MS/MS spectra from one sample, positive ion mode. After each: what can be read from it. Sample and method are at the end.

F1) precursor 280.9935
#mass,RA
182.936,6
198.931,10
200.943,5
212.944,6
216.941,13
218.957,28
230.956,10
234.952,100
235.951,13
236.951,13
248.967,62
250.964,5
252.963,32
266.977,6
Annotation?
Likely inorganic or metal-containing ion. Retention 0.3 min.

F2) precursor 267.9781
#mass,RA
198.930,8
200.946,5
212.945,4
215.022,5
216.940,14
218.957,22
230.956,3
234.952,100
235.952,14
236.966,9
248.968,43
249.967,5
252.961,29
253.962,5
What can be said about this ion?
Likely inorganic or metal-containing ion. Retention 0.3 min.

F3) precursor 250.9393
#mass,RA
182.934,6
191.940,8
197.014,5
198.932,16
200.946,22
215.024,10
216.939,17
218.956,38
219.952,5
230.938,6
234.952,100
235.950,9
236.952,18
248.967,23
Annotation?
Likely inorganic or metal-containing ion. Retention 0.3 min.

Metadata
MS platform: impact
Method: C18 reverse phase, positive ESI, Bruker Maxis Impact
Run type: blank
Project: SEED Grants - - Fecal
